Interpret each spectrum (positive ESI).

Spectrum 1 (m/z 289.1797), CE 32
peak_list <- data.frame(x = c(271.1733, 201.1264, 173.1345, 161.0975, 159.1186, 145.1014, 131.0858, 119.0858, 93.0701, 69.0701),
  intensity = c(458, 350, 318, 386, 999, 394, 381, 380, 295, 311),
  assignment = c(NA, NA, NA, NA, NA, "C11H13+ (C7H12O3 lost)", "C10H11+ (C8H14O3 lost)", "C9H11+ (C9H14O3 lost)", "C7H9+ (C11H16O3 lost)", "C5H9+"))
What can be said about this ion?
The ion is C18H25O3+. (p = 0.94) The spectrum may be mixed. Retention 640 s.

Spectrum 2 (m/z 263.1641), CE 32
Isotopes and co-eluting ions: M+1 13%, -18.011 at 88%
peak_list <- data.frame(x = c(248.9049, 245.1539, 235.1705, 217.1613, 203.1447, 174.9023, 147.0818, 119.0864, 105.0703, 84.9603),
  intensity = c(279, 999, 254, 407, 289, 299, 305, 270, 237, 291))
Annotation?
Precursor loses H2O to 245.1539, CO to 235.1705. Fragments with one fitting formula: 105.0703 C8H9+. No confident formula. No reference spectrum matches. Retention 640 s.

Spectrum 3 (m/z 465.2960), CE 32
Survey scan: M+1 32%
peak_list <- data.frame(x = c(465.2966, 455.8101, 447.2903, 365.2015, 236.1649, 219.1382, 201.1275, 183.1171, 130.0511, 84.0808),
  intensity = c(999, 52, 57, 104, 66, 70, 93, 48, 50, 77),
  assignment = c("C25H41N2O6+ (precursor)", NA, NA, NA, "C14H22NO2+", "C14H19O2+", "C14H17O+", "C14H15+", NA, "C5H10N+"))
Identity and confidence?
Ion formula probably C25H41N2O6+. A better scan would help confirm this. (p = 0.79). Retention 640 s.

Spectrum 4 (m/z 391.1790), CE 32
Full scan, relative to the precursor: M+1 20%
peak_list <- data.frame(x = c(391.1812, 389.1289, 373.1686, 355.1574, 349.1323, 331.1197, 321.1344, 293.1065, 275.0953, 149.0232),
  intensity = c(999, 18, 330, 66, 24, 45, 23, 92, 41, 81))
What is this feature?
Precursor loses H2O to 373.1686, 2 H2O to 355.1574. Formula candidates: C19H24FN4O4+ (score 0.27, explains 78%); C18H31O7S+ (score 0.19, explains 58%). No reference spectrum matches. Retention 641 s.

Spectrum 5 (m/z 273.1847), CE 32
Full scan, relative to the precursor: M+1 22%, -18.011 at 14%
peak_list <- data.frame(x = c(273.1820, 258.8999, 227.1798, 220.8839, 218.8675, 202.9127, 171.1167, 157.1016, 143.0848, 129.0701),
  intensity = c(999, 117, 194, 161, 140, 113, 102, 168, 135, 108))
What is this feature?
Precursor loses CH2O2 to 227.1798. Fragments with one fitting formula: 171.1167 C13H15+, 157.1016 C12H13+, 129.0701 C10H9+. No confident formula. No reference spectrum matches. Retention 641 s.

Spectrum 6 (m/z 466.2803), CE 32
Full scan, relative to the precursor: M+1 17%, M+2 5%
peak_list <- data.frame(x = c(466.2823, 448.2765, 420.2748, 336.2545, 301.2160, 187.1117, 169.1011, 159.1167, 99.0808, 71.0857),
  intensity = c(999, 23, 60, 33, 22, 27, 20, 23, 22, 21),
  assignment = c("C25H40NO7+ (precursor)", NA, "C24H38NO5+ (CH2O2 lost)", "C20H34NO3+ (C5H6O4 lost)", "C20H29O2+ (C5H11NO5 lost)", "C13H15O+", "C13H13+", "C12H15+", "C6H11O+", "C5H11+"))
What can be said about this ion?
Ion C25H40NO7+, likely [M+H]+ of C25H39NO7; structure open. (p = 0.82). Retention 641 s.

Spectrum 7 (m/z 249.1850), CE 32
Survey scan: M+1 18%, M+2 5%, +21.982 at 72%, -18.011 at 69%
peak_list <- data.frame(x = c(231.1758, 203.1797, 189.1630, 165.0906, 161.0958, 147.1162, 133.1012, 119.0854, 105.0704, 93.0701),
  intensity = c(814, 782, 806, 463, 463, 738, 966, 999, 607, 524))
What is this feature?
Precursor loses H2O to 231.1758, CH2O2 to 203.1797, C2H4O2 to 189.1630. Fragments with one fitting formula: 161.0958 C11H13O+, 133.1012 C10H13+, 119.0854 C9H11+, 105.0704 C8H9+, 93.0701 C7H9+. No confident formula. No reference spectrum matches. Retention 641 s.

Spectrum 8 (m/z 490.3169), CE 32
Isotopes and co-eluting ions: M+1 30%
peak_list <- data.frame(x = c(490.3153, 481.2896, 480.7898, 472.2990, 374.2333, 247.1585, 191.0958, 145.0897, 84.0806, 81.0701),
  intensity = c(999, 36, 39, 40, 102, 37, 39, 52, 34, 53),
  assignment = c("C28H44NO6+ (precursor)", NA, NA, NA, "C22H32NO4+ (C6H12O2 lost)", NA, NA, "C10H11N+•", "C5H10N+", "C6H9+"))
Identity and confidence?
The ion is C28H44NO6+. A better scan would help confirm this. (p = 0.93). Retention 641 s.

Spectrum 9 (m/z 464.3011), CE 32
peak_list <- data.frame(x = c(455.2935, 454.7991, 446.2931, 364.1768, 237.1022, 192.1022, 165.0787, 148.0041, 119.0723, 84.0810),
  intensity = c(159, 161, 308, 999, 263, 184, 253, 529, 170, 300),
  assignment = c(NA, NA, NA, "C19H26NO6+ (C7H16 lost)", NA, "C11H14NO2+", "C9H11NO2+•", NA, "C8H9N+•", "C5H10N+"))
Identity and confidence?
The ion is C26H42NO6+. A better scan would help confirm this. (p = 0.97) The spectrum may be mixed. Retention 642 s.

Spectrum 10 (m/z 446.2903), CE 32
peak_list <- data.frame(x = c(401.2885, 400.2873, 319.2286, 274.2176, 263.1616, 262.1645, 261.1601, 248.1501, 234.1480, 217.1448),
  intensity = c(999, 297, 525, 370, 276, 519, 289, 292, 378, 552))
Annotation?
The ion is C26H40NO5+. A better scan would help confirm this. The spectrum may be mixed. Retention 642 s.

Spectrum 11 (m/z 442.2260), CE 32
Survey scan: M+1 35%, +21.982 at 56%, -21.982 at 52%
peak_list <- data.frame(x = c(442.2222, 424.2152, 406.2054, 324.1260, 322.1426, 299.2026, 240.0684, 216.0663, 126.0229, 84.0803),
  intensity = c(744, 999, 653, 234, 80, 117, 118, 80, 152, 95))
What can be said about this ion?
Precursor loses H2O to 424.2152, 2 H2O to 406.2054. No confident formula. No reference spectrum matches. Retention 643 s.

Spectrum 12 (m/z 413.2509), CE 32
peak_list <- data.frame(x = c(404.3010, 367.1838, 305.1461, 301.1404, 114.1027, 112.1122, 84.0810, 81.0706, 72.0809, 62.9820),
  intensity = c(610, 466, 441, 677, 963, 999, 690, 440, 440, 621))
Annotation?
Fragments with one fitting formula: 114.1027 C5H12N3+, 112.1122 C7H14N+, 84.0810 C5H10N+, 72.0809 C4H10N+. Commonly read as 84.0810 (lysine or pipecolate immonium), though other structures fit. No confident formula. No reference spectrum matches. The spectrum may be mixed. Retention 643 s.

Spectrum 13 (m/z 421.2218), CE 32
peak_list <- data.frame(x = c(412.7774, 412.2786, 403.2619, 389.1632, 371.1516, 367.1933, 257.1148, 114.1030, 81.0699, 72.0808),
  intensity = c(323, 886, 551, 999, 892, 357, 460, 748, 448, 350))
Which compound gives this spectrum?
Fragments with one fitting formula: 114.1030 C5H12N3+, 81.0699 C6H9+, 72.0808 C4H10N+. No confident formula. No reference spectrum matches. The spectrum may be mixed. Retention 643 s.

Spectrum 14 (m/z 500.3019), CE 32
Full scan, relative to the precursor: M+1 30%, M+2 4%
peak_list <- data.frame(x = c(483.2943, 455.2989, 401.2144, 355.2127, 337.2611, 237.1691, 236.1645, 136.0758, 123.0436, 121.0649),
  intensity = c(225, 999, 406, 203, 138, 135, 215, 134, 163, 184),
  assignment = c(NA, NA, NA, "C19H31O6+ (C10H11N lost)", "C20H35NO3+•", "C11H25O5+", "C14H22NO2+", "C8H10NO+", "C7H7O2+", "C8H9O+"))
Best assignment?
Ion C29H42NO6+, likely [M+H]+ of C29H41NO6; structure open. A better scan would help confirm this. (p = 0.76). Retention 643 s.

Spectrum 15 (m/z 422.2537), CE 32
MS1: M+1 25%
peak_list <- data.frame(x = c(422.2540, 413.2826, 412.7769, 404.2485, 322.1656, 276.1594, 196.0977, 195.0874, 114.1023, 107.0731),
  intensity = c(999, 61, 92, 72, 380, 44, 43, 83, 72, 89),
  assignment = c("C23H36NO6+ (precursor)", NA, NA, NA, "C17H24NO5+ (C6H12O lost)", "C16H22NO3+ (C7H14O3 lost)", "C10H14NO3+", "C7H15O6+", NA, "C7H9N+•"))
Best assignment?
Ion formula probably C23H36NO6+. (p = 0.51). Retention 644 s.

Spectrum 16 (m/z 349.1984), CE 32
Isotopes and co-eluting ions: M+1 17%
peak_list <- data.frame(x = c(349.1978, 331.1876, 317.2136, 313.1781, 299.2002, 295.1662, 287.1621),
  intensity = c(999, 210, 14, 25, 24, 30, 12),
  assignment = c("C18H30NaO5+ (precursor)", "C18H28NaO4+ (H2O lost)", NA, NA, NA, NA, "C16H24NaO3+ (C2H6O2 lost)"))
Best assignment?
Ion C18H30NaO5+, likely [M+Na]+ of C18H30O5; structure open. (p = 0.79). Retention 644 s.

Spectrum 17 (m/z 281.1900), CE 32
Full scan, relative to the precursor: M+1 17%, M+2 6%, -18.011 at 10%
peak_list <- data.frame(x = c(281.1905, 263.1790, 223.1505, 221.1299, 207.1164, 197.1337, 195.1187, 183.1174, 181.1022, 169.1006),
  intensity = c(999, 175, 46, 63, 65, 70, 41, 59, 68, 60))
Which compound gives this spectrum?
Precursor loses H2O to 263.1790. No confident formula. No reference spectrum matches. Retention 644 s.

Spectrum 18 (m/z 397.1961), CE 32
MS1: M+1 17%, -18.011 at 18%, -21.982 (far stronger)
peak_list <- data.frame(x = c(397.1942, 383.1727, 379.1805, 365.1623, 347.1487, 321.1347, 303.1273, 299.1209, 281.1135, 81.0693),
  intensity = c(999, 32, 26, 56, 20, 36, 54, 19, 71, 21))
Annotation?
No confident formula. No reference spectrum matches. Retention 644 s.

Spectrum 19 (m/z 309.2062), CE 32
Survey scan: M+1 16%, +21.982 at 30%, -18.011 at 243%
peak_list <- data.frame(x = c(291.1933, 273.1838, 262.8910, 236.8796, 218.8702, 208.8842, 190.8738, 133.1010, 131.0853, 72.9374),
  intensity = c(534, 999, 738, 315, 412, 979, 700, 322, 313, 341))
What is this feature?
Fragments with one fitting formula: 133.1010 C10H13+, 131.0853 C10H11+. No confident formula. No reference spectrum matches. Retention 645 s.

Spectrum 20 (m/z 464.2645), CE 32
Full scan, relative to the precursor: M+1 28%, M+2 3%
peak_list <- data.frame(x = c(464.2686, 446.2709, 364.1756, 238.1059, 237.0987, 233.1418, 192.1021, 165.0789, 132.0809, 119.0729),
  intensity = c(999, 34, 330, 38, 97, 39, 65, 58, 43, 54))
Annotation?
Fragments with one fitting formula: 132.0809 C9H10N+. No confident formula. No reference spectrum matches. Retention 645 s.

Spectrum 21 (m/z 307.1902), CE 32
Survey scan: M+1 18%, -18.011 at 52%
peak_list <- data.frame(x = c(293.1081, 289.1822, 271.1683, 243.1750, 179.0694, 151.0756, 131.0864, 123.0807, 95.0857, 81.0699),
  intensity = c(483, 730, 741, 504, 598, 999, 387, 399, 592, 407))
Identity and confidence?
Precursor loses 2 H2O to 271.1683, CH2O2 + H2O to 243.1750. Fragments with one fitting formula: 151.0756 C9H11O2+, 123.0807 C8H11O+, 95.0857 C7H11+, 81.0699 C6H9+. No confident formula. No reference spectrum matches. Retention 646 s.

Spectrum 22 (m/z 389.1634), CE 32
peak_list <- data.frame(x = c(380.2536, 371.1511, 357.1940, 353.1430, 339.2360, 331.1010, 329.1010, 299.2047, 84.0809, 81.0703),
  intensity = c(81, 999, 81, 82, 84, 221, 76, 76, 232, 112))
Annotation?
Fragments with one fitting formula: 84.0809 C5H10N+, 81.0703 C6H9+. Commonly read as 84.0809 (lysine or pipecolate immonium), though other structures fit. Formula candidates: C20H26N2O4P+ (score 0.38, explains 39%). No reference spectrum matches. The spectrum may be mixed. Retention 646 s.

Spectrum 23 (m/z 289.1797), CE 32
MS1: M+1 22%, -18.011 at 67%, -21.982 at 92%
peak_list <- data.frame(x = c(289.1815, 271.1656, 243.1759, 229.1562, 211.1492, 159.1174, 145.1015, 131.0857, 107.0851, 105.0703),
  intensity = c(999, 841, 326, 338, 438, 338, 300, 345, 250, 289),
  assignment = c("C18H25O3+ (precursor)", NA, NA, NA, "C16H19+ (C2H6O3 lost)", "C12H15+ (C6H10O3 lost)", "C11H13+ (C7H12O3 lost)", "C10H11+ (C8H14O3 lost)", "C8H11+ (C10H14O3 lost)", "C8H9+ (C10H16O3 lost)"))
Which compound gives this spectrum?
The ion is C18H25O3+. (p = 0.99). Retention 646 s.

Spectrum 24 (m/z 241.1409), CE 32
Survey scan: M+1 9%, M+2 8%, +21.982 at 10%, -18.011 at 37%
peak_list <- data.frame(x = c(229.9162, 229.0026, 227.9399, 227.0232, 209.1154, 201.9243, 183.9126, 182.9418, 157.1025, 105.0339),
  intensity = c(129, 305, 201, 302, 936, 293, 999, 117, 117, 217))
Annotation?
Precursor loses CH4O to 209.1154. No confident formula. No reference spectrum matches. Retention 646 s.

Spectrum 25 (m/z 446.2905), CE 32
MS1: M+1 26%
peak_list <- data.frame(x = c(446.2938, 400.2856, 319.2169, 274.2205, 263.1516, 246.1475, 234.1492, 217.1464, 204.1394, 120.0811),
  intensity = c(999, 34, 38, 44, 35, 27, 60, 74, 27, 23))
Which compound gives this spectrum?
Precursor loses CH2O2 to 400.2856. Fragments with one fitting formula: 120.0811 C8H10N+. Commonly read as 120.0811 (phenylalanine immonium), though other structures fit. No confident formula. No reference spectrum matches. Retention 647 s.

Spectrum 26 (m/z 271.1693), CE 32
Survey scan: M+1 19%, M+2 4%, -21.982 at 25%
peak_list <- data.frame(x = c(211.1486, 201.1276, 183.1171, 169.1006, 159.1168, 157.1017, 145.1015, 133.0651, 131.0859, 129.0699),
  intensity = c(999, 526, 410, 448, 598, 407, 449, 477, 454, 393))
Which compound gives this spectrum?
Precursor loses C2H4O2 to 211.1486. Formula candidates: C18H23O2+ (score 0.90, explains 77%). Under C18H23O2+: peaks explained: 211.1486 C16H19+, 201.1276 C14H17O+, 183.1171 C14H15+, 169.1006 C13H13+, 159.1168 C12H15+, 157.1017 C12H13+, 145.1015 C11H13+, 133.0651 C9H9O+, 131.0859 C10H11+, 129.0699 C10H9+. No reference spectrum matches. Retention 647 s.

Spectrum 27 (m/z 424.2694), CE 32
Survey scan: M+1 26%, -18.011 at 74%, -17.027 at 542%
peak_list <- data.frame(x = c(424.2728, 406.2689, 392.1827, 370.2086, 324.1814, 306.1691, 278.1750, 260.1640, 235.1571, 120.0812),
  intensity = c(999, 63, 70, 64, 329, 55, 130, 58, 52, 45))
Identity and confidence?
Formula candidates: C23H38NO6+ (score 0.58, explains 64%). Under C23H38NO6+: peaks explained: 324.1814 C17H26NO5+, 278.1750 C16H24NO3+, 260.1640 C16H22NO2+, 120.0812 C8H10N+. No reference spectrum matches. Retention 647 s.

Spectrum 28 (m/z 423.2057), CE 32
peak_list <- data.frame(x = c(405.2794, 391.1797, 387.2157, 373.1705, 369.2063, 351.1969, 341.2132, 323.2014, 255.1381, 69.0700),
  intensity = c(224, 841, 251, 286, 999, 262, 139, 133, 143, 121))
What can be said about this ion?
Precursor loses CH4O to 391.1797. Fragments with one fitting formula: 69.0700 C5H9+. No confident formula. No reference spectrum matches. The spectrum may be mixed. Retention 647 s.

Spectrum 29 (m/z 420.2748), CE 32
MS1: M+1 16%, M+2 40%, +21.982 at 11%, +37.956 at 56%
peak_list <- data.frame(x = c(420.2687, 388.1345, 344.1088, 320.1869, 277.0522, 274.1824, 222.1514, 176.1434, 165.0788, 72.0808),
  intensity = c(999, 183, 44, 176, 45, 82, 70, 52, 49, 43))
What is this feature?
Fragments with one fitting formula: 72.0808 C4H10N+. No confident formula. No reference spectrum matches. Retention 647 s.

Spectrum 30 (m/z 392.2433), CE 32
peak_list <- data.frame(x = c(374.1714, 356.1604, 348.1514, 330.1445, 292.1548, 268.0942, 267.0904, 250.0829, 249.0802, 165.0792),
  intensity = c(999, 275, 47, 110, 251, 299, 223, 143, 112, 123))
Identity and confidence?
The ion is C22H34NO5+. Another ion of the same compound would help confirm this. The spectrum may be mixed. Retention 648 s.

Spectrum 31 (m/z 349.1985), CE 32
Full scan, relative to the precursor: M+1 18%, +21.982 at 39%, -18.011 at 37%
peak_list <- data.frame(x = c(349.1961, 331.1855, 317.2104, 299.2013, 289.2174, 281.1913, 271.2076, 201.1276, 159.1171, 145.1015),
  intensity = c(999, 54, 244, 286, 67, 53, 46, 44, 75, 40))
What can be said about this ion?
Fragments with one fitting formula: 159.1171 C12H15+, 145.1015 C11H13+. No confident formula. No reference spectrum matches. Retention 648 s.

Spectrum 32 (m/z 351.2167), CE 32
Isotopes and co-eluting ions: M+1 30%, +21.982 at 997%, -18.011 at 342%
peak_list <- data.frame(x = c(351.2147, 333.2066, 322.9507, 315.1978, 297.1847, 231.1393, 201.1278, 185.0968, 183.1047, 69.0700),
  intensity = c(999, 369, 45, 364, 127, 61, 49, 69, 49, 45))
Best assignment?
Precursor loses H2O to 333.2066, 3 H2O to 297.1847. Fragments with one fitting formula: 69.0700 C5H9+. No confident formula. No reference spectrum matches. Retention 648 s.

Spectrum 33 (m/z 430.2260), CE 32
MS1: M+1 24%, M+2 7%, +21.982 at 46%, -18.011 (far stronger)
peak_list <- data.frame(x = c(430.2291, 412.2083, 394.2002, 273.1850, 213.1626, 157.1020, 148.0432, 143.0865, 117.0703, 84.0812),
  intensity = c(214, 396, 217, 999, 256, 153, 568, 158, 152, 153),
  assignment = c("C21H36NO6S+ (precursor)", NA, NA, "C18H25O2+ (C3H11NO4S lost)", NA, "C12H13+", "C5H10NO2S+", "C11H11+", "C9H9+", "C5H10N+"))
Best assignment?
Ion formula probably C21H36NO6S+. Another ion of the same compound would help confirm this. (p = 0.77). Retention 648 s.

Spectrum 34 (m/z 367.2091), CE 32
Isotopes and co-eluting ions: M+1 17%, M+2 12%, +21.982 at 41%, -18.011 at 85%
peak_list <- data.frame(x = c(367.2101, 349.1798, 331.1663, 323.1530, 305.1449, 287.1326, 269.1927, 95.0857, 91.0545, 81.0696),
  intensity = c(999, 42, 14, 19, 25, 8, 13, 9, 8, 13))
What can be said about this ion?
Fragments with one fitting formula: 95.0857 C7H11+, 91.0545 C7H7+, 81.0696 C6H9+. Commonly read as 91.0545 (benzyl or tropylium), though other structures fit. No confident formula. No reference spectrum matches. Retention 648 s.

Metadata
Species: Homo sapiens
Acquired on: Thermo Q Exactive HF-X Orbitrap
Clinical group: low semen quality
Material: seminal plasma
Birth outcome: Live birth
Sample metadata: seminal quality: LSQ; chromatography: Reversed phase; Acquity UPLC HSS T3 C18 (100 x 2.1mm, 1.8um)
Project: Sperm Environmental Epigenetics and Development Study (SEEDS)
